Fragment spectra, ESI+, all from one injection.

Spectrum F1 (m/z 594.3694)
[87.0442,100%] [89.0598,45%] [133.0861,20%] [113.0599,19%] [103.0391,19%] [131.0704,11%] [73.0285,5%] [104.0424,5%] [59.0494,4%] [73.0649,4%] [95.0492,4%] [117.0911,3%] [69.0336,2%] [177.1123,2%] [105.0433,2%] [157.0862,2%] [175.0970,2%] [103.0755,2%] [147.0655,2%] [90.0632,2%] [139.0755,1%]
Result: C25H56NO14+; most likely C25H52O14 as [M+NH4]+. No structure assigned. Elutes at 779 s.
Fragment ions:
59.0494: C3H7O+
73.0285: C3H5O2+
87.0442: C4H7O2+
89.0598: C4H9O2+
103.0391: C4H7O3+
113.0599: C6H9O2+
131.0704: C6H11O3+
133.0861: C6H13O3+

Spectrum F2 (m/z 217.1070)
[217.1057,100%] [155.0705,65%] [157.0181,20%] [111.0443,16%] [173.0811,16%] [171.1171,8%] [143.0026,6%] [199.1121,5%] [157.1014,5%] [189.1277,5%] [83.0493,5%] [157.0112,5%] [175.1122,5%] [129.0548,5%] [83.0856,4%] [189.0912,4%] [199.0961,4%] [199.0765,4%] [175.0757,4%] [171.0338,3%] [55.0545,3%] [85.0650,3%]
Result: Small ions: 173.0811 C8H13O4+, 155.0705 C8H11O3+, 129.0548 C6H9O3+, 111.0443 C6H7O2+, 83.0856 C6H11+, 83.0493 C5H7O+. No confident formula. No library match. Elutes at 781 s.

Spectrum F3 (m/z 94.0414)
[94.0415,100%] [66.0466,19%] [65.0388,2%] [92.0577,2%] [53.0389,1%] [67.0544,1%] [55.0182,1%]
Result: Neutral losses: CO to 66.0466. Small ions: 65.0388 C5H5+, 53.0389 C4H5+. No confident formula. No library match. Elutes at 782 s.

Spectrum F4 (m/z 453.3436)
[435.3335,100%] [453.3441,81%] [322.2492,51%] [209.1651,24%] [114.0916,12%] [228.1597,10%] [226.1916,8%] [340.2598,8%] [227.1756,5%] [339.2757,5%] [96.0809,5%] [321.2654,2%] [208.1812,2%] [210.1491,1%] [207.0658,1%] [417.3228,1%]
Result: [M+H]+ of C24H44N4O4; best candidate, uncertain: O=C1CCCCCNC(=O)CCCCCNC(=O)CCCCCNC(=O)CCCCCN1. Elutes at 783 s.
Chance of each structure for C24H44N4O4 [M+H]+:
O=C1CCCCCNC(=O)CCCCCNC(=O)CCCCCNC(=O)CCCCCN1, p=0.64
something else, p=0.36
Fragment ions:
96.0809: C6H10N+
114.0916: C6H12NO+
209.1651: C12H21N2O+
226.1916: C12H24N3O+
227.1756: C12H23N2O2+
228.1597: C12H22NO3+
322.2492: C18H32N3O2+
339.2757: C18H35N4O2+
340.2598: C18H34N3O3+
435.3335: C24H43N4O3+ (loss of H2O)
453.3441: C24H45N4O4+ (precursor)

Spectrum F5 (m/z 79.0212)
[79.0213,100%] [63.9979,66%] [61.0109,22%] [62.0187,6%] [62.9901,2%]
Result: C2H6OS, seen as [M+H]+; assigned to Dimethyl sulfoxide, C[S+](C)[O-]. Elutes at 785 s.
Chance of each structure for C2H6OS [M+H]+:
Dimethyl sulfoxide, C[S+](C)[O-], p=0.90
something else, p=0.10
Fragment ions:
61.0109: C2H5S+ (loss of H2O)
79.0213: C2H7OS+ (precursor)

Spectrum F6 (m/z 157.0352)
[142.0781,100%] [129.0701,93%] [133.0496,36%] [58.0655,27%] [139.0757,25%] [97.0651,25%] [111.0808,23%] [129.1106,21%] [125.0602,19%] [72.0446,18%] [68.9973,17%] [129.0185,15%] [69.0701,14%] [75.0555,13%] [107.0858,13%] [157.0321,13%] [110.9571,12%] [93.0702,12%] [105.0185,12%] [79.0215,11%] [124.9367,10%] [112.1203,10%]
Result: Ion formula probably C4H13O2S2+. Another ion of the same compound would help confirm this. Elutes at 785 s.

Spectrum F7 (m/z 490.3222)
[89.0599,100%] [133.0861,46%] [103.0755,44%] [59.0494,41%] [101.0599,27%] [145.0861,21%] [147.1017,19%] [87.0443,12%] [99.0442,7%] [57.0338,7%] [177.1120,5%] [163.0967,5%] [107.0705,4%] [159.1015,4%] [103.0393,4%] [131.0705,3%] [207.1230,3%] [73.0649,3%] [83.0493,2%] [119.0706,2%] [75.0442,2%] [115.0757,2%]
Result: Likely COCCOCCOCCOCCOCCOCCOCCOCCOCCOCCO (C21H44O11, [M+NH4]+). Elutes at 786 s.
Chance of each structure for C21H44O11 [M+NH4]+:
COCCOCCOCCOCCOCCOCCOCCOCCOCCOCCO, p=0.71
something else, p=0.29
Fragment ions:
57.0338: C3H5O+
59.0494: C3H7O+
87.0443: C4H7O2+
89.0599: C4H9O2+
99.0442: C5H7O2+
101.0599: C5H9O2+
103.0755: C5H11O2+ (piece *CCOCCOC)
107.0705: C4H11O3+ (piece *OCCOCCO)
133.0861: C6H13O3+
145.0861: C7H13O3+
147.1017: C7H15O3+ (piece *CCOCCOCCOC)
163.0967: C7H15O4+
177.1120: C8H17O4+

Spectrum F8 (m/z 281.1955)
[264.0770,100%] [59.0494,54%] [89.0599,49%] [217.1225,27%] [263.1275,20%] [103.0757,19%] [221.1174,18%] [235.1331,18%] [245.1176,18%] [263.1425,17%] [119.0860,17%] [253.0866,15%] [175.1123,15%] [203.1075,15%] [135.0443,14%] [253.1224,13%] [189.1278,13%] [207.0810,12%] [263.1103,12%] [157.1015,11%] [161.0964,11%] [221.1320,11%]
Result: The ion is C13H29O6+. This scan alone may not settle the call. Elutes at 787 s.

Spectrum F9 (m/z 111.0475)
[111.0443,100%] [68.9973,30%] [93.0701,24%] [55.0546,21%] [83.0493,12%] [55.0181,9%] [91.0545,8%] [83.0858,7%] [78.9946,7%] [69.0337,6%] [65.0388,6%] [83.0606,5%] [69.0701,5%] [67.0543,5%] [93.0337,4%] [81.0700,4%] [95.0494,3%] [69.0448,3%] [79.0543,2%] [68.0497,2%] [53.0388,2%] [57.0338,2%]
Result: No confident formula. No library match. Elutes at 789 s.

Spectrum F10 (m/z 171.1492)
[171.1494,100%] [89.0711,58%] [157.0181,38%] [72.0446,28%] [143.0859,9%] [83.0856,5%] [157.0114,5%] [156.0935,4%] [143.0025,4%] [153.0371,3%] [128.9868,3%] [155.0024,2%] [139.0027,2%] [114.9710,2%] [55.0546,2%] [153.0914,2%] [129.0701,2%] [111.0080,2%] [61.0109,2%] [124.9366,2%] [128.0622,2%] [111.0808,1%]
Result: [M+H]+ of C9H18N2O; best candidate, uncertain: 3-Cyclohexyl-1,1-dimethylurea, CN(C)C(=O)NC1CCCCC1. Elutes at 789 s.
Chance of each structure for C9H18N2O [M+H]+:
3-Cyclohexyl-1,1-dimethylurea, CN(C)C(=O)NC1CCCCC1, p=0.51
something else, p=0.49
Fragment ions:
72.0446: C3H6NO+ (loss of C6H13N)
83.0856: C6H11+ (loss of C3H8N2O)
89.0711: C3H9N2O+ (loss of C6H10)
171.1494: C9H19N2O+ (precursor)

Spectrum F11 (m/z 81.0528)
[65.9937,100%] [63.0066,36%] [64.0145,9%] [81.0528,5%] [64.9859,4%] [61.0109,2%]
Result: Ion formula probably C5H6N+. What was isolated is the M+1 isotope of that ion. Elutes at 790 s.

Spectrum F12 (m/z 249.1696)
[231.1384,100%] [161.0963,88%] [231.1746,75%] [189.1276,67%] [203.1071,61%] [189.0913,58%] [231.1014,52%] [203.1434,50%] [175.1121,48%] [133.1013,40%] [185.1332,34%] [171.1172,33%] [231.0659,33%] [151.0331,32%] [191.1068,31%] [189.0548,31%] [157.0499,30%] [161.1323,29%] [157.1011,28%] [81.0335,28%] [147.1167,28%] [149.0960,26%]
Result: Ion formula probably C12H25O5+. The call may need more than this one scan. Elutes at 790 s.

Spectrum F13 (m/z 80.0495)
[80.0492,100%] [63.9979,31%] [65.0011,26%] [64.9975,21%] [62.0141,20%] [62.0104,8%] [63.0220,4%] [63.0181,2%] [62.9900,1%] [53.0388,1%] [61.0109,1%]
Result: Ion formula probably C5H6N+. Elutes at 791 s.

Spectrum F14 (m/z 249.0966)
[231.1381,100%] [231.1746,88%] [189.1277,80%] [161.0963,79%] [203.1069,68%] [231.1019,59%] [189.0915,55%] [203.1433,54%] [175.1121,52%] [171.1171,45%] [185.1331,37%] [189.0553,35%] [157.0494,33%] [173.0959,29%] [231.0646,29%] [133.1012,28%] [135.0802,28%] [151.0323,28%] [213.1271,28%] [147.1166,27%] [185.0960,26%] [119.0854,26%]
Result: Ion formula probably C10H17O7+. Another ion of the same compound would help confirm this. Much of the strong signal is not assigned to this ion. Elutes at 791 s.

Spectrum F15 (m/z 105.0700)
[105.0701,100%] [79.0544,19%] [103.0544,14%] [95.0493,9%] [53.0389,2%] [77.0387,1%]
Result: The ion is C8H9+. Elutes at 791 s.

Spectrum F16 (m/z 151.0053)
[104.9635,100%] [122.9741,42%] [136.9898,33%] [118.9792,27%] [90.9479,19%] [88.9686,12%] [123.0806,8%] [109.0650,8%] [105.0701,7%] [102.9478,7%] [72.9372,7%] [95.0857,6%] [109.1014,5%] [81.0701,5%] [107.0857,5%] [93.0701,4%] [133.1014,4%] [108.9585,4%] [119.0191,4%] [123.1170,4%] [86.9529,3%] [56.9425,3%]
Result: Likely inorganic or metal-containing ion. Elutes at 794 s.

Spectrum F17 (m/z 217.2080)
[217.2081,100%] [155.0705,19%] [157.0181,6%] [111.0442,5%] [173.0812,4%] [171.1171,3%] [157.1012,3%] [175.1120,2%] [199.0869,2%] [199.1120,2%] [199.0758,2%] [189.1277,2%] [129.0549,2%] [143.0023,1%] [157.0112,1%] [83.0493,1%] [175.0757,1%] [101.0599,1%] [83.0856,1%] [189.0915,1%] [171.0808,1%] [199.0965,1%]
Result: No confident formula. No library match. Elutes at 795 s.

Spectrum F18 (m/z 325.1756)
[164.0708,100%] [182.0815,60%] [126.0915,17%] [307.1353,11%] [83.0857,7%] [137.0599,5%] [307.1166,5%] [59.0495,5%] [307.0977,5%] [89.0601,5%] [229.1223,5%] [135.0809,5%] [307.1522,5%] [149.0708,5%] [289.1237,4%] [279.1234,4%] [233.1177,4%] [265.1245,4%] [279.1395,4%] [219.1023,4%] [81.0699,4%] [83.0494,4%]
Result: Ion formula probably C16H25N2O5+. Elutes at 795 s.
Fragment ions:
59.0495: C3H7O+
81.0699: C6H9+
83.0857: C6H11+
89.0601: C4H9O2+
126.0915: C7H12NO+
135.0809: C9H11O+
137.0599: C8H9O2+
149.0708: C8H9N2O+
164.0708: C9H10NO2+
182.0815: C9H12NO3+
219.1023: C13H15O3+
229.1223: C15H17O2+ (loss of CH8N2O3)
233.1177: C14H17O3+ (loss of C2H8N2O2)
279.1234: C15H19O5+ (loss of CH6N2)

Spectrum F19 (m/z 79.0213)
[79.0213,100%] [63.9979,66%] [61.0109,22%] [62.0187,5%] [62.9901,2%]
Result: C2H6OS, seen as [M+H]+; assigned to Dimethyl sulfoxide, C[S+](C)[O-]. Elutes at 795 s.
Chance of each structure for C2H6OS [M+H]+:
Dimethyl sulfoxide, C[S+](C)[O-], p=0.90
something else, p=0.10
Fragment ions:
61.0109: C2H5S+ (loss of H2O)
79.0213: C2H7OS+ (precursor)

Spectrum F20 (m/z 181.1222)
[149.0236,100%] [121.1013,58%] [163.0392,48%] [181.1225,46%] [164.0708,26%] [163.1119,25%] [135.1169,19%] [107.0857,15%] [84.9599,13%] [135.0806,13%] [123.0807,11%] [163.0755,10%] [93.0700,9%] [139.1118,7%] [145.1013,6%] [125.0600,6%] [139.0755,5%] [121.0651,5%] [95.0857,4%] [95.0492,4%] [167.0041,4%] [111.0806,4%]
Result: C11H17O2+; most likely C11H16O2 as [M+H]+. No structure assigned. Elutes at 799 s.

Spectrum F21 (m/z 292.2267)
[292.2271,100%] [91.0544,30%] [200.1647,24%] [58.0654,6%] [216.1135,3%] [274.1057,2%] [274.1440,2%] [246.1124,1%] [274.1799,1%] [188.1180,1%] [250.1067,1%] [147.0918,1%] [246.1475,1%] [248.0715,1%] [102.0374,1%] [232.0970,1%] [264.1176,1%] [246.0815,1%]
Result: Tentative formulas, best first: C18H30NO2+ 0.61. Top candidate: [M+H]+ of C18H29NO2. Under C18H30NO2+: peaks explained: 200.1647 C11H22NO2+, 91.0544 C7H7+, 58.0654 C3H8N+. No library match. Elutes at 802 s.

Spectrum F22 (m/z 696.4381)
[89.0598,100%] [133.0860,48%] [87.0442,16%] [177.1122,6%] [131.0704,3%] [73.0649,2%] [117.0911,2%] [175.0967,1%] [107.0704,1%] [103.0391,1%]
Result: Likely HO-PEG15-OH, OCCOCCOCCOCCOCCOCCOCCOCCOCCOCCOCCOCCOCCOCCOCCO (C30H62O16, [M+NH4]+). Elutes at 804 s.
Chance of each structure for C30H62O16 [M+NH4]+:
HO-PEG15-OH, OCCOCCOCCOCCOCCOCCOCCOCCOCCOCCOCCOCCOCCOCCOCCO, p=0.89
something else, p=0.11
Fragment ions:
87.0442: C4H7O2+
89.0598: C4H9O2+ (piece *CCOCCO)
133.0860: C6H13O3+ (piece *CCOCCOCCO)
177.1122: C8H17O4+ (piece *CCOCCOCCOCCO)

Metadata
MS platform: Q Exactive HF
Study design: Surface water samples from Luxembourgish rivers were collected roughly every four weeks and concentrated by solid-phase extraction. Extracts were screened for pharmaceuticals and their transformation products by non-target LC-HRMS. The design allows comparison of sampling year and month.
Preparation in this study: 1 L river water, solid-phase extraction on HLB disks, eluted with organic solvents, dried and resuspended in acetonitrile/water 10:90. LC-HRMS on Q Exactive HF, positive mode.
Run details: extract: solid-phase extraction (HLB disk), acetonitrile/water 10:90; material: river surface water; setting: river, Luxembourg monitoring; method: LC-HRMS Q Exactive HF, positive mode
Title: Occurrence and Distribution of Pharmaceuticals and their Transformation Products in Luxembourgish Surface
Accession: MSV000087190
